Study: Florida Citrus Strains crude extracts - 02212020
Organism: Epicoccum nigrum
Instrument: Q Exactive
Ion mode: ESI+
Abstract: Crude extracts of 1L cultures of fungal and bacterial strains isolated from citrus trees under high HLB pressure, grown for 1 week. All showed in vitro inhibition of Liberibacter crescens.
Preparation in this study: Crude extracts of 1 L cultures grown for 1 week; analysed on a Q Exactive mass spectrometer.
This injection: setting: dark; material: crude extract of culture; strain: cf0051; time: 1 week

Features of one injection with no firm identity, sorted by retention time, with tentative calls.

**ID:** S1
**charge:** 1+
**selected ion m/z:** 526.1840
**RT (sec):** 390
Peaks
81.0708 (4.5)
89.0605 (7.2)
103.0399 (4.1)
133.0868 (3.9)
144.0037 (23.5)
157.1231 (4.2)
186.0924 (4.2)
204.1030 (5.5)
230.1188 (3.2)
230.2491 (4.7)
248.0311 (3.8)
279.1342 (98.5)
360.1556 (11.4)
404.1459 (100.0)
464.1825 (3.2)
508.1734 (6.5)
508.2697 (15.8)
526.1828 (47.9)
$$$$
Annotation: By mass alone: 89.0605 C4H9O2+. Tentative formulas, best first: C28H33NO5PS+ (91% of fragment height).

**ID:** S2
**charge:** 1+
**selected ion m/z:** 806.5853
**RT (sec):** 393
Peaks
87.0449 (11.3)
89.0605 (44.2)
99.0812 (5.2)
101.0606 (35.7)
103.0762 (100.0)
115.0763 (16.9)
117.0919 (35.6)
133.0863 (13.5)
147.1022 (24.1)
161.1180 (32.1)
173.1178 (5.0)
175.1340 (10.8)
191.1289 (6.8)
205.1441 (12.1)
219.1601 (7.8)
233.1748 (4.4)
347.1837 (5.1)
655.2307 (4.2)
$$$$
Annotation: Best ion formula, uncertain: C39H84NO15+. Estimated probability 0.65.
Assigned peaks: 87.0449 C4H7O2+; 89.0605 C4H9O2+; 99.0812 C6H11O+; 101.0606 C5H9O2+; 103.0762 C5H11O2+; 115.0763 C6H11O2+; 117.0919 C6H13O2+; 133.0863 C6H13O3+; 147.1022 C7H15O3+; 161.1180 C8H17O3+; 173.1178 C9H17O3+; 175.1340 C9H19O3+; 191.1289 C9H19O4+; 205.1441 C10H21O4+; 219.1601 C11H23O4+

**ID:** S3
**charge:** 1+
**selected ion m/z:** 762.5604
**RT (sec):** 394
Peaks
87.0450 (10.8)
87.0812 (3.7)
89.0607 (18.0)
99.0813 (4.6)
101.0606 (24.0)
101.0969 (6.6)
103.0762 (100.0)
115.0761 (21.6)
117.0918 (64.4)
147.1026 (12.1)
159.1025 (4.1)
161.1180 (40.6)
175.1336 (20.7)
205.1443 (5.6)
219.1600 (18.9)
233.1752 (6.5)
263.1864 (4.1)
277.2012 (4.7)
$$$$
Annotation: By mass alone: 161.1180 C8H17O3+, 147.1026 C7H15O3+, 117.0918 C6H13O2+, 115.0761 C6H11O2+, 103.0762 C5H11O2+, 101.0969 C6H13O+, 101.0606 C5H9O2+, 89.0607 C4H9O2+, 87.0450 C4H7O2+. Possible markers: 89.0607 (polyethylene glycol unit).
